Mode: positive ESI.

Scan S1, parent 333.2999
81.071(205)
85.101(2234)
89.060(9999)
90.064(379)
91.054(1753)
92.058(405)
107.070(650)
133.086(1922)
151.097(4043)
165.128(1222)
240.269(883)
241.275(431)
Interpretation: [M+H]+ of C19H40O4; a weak lead is 2-[2-(2-tridecoxyethoxy)ethoxy]ethanol, CCCCCCCCCCCCCOCCOCCOCCO or something close to it. Class: Organooxygen compounds. tR 336 s.
Chance of each structure for C19H40O4 [M+H]+: 2-[2-(2-tridecoxyethoxy)ethoxy]ethanol, CCCCCCCCCCCCCOCCOCCOCCO 62% | 2-[2-[2-(11-methyldodecoxy)ethoxy]ethoxy]ethanol, CC(C)CCCCCCCCCCOCCOCCOCCO 4% | other 34%
Peak formulas, by exact mass: 85.101 C6H13+ | 91.054 C7H7+ | 107.070 C4H11O3+ | 151.097 C6H15O4+ | 165.128 C11H17O+

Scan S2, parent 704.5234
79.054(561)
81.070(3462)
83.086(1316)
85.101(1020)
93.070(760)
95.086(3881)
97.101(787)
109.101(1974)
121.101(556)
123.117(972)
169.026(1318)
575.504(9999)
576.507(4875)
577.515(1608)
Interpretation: Ion C38H75NO8P+, likely [M+NH4]+ of C38H71O8P; structure open. tR 337 s.
Chance of each structure for C38H71O8P [M+NH4]+: CCCCCC=CCC=CCCCCCCCC(=O)OC(COC(=O)CCCCCCCCCCCCCCC)COP(=O)(O)OC 30% | CCCCCC=CCC=CCCCCCCCC(=O)OCC(COP(=O)(O)OC)OC(=O)CCCCCCCCCCCCCCC (in silico) 4% | other 66%
Peak formulas, by exact mass: 79.054 C6H7+ | 81.070 C6H9+ | 83.086 C6H11+ | 85.101 C6H13+ | 93.070 C7H9+ | 95.086 C7H11+ | 97.101 C7H13+ | 109.101 C8H13+ | 121.101 C9H13+ | 123.117 C9H15+ | 169.026 C4H10O5P+ | 575.504 C37H67O4+

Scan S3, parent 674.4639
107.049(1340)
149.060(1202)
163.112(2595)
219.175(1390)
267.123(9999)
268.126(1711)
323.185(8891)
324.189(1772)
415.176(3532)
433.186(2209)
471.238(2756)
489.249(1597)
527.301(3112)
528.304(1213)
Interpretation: Likely CC(C)(C)c1cc(CCC(=O)OCC(CO)(CO)COC(=O)CCc2cc(C(C)(C)C)c(O)c(C(C)(C)C)c2)cc(C(C)(C)C)c1O (C39H60O8, [M+NH4]+). tR 337 s.
Chance of each structure for C39H60O8 [M+NH4]+: CC(C)(C)c1cc(CCC(=O)OCC(CO)(CO)COC(=O)CCc2cc(C(C)(C)C)c(O)c(C(C)(C)C)c2)cc(C(C)(C)C)c1O 75% | other 25%
Peak formulas, by exact mass: 107.049 C7H7O+ hydroxybenzyl | 149.060 C9H9O2+ | 163.112 C11H15O+ | 219.175 C15H23O+ (*Cc1cc(C(C)(C)C)c(O)c(C(C)(C)C)c1) | 267.123 C14H19O5+ | 323.185 C18H27O5+ | 433.186 C23H29O8+ | 489.249 C27H37O8+

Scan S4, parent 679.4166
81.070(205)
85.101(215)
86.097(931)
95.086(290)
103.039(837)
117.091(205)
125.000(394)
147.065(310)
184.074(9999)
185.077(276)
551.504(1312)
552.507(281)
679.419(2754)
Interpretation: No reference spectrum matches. No confident formula. By mass alone: 103.039 C4H7O3+, 86.097 C5H12N+. tR 337 s.

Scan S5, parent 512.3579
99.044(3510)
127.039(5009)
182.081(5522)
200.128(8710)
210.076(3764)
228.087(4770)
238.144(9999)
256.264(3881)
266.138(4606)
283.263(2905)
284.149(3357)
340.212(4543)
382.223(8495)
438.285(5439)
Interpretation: Tentative composition C28H50NO7+. tR 339 s.
Peak formulas, by exact mass: 99.044 C5H7O2+ | 127.039 C6H7O3+ | 182.081 C9H12NO3+ | 200.128 C10H18NO3+ | 210.076 C10H12NO4+ | 228.087 C10H14NO5+ | 238.144 C13H20NO3+ | 256.264 C16H34NO+ | 266.138 C14H20NO4+ | 283.263 C18H35O2+ | 284.149 C14H22NO5+ | 340.212 C18H30NO5+ | 382.223 C20H32NO6+ | 438.285 C24H40NO6+ (loss of C4H10O)

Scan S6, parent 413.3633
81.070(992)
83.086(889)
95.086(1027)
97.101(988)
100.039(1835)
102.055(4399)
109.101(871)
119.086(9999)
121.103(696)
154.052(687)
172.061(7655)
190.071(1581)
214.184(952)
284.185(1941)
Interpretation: Composition C25H49O4+; not identified further. A better scan would help confirm this. tR 339 s.

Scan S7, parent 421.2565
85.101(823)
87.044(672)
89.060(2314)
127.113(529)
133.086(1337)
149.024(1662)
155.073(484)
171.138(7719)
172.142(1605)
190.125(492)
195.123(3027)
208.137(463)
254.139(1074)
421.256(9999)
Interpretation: Ion C22H38NaO6+, likely [M+Na]+ of C22H38O6; structure open. This ion alone may not settle the call. tR 340 s.
Peak formulas, by exact mass: 85.101 C6H13+ | 87.044 C4H7O2+ | 149.024 C8H5O3+ | 171.138 C10H19O2+ | 195.123 C8H19O5+ | 421.256 C22H38NaO6+ (precursor)

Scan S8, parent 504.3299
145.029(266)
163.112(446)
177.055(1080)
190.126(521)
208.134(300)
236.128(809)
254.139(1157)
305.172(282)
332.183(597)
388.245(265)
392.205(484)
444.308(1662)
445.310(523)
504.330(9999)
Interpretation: Tentative composition C27H47NNaO6+. A better scan would help confirm this. tR 340 s.
Peak formulas, by exact mass: 145.029 C9H5O2+ | 163.112 C11H15O+ | 177.055 C10H9O3+ | 208.134 C12H18NO2+ | 236.128 C13H18NO3+ | 254.139 C13H20NO4+ | 305.172 C16H26NaO4+ | 332.183 C17H27NNaO4+ | 388.245 C21H35NNaO4+ | 392.205 C19H31NNaO6+ | 444.308 C25H43NNaO4+ (loss of C2H4O2) | 504.330 C27H47NNaO6+ (precursor)

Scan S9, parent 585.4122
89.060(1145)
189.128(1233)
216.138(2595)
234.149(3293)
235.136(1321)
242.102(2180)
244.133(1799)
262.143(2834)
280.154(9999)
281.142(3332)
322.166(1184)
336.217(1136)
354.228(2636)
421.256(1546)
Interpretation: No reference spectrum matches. Ranked ion formulas (unconfirmed): C31H57N2O8+ 0.29. By mass alone: 89.060 C4H9O2+. tR 341 s.

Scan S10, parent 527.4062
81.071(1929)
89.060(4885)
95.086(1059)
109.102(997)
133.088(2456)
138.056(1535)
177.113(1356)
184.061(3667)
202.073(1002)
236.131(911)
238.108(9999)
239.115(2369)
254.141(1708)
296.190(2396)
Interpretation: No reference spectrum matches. No confident formula. By mass alone: 138.056 C7H8NO2+, 109.102 C8H13+, 95.086 C7H11+, 89.060 C4H9O2+, 81.071 C6H9+. Commonly read as 89.060 (polyethylene glycol unit), though other structures fit. tR 341 s.

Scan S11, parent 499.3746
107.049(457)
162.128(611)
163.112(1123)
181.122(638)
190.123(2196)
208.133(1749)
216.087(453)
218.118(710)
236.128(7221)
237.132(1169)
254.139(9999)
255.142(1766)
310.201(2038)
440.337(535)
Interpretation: Tentative composition C27H51N2O6+. tR 341 s.
Peak formulas, by exact mass: 107.049 C7H7O+ | 162.128 C11H16N+ | 163.112 C11H15O+ | 181.122 C11H17O2+ | 190.123 C12H16NO+ | 208.133 C12H18NO2+ | 216.087 C9H14NO5+ | 218.118 C13H16NO2+ | 236.128 C13H18NO3+ | 254.139 C13H20NO4+ | 310.201 C17H28NO4+ | 440.337 C25H46NO5+ (loss of C2H5NO)

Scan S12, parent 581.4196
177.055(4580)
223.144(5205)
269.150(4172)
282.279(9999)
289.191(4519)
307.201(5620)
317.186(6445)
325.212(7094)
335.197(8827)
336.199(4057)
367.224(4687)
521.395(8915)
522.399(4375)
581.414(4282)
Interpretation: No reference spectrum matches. No confident formula. tR 342 s.

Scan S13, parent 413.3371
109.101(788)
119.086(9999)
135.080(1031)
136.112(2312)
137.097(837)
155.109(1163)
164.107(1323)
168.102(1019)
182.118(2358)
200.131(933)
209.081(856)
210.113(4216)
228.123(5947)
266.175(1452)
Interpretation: Tentative composition C23H45N2O4+. tR 342 s.
Peak formulas, by exact mass: 109.101 C8H13+ | 119.086 C9H11+ | 135.080 C9H11O+ | 136.112 C9H14N+ | 137.097 C9H13O+ | 164.107 C10H14NO+ | 168.102 C9H14NO2+ | 182.118 C10H16NO2+ | 209.081 C11H13O4+ | 210.113 C11H16NO3+ | 228.123 C11H18NO4+

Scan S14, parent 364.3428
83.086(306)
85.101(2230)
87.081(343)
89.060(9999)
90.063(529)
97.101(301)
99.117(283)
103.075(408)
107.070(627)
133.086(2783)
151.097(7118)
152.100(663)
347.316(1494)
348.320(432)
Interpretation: [M+NH4]+ of C20H42O4; a weak lead is 2-[2-(2-tetradecoxyethoxy)ethoxy]ethanol, CCCCCCCCCCCCCCOCCOCCOCCO or something close to it. Class: Organooxygen compounds. tR 344 s.
Chance of each structure for C20H42O4 [M+NH4]+: 2-[2-(2-tetradecoxyethoxy)ethoxy]ethanol, CCCCCCCCCCCCCCOCCOCCOCCO 61% | other 39%
Peak formulas, by exact mass: 85.101 C6H13+ | 103.075 C5H11O2+ | 107.070 C4H11O3+ | 151.097 C6H15O4+ | 347.316 C20H43O4+ (loss of NH3)

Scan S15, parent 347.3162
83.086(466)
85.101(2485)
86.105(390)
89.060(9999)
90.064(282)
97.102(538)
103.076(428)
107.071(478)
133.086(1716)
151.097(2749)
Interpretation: [M+H]+ of C20H42O4; probably 2-[2-(2-tetradecoxyethoxy)ethoxy]ethanol, CCCCCCCCCCCCCCOCCOCCOCCO or a near isomer. tR 344 s.
Chance of each structure for C20H42O4 [M+H]+: 2-[2-(2-tetradecoxyethoxy)ethoxy]ethanol, CCCCCCCCCCCCCCOCCOCCOCCO 72% | other 28%
Peak formulas, by exact mass: 83.086 C6H11+ | 85.101 C6H13+ | 103.076 C5H11O2+ | 151.097 C6H15O4+

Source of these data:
Source: Zea mays with Bacillus subtilis
Mass spectrometer: Q-Exactive
Preparation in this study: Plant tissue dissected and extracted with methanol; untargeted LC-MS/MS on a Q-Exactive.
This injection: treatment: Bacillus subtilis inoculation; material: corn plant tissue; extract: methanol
Data set: Corn-Bacillus Interaction V
Keywords: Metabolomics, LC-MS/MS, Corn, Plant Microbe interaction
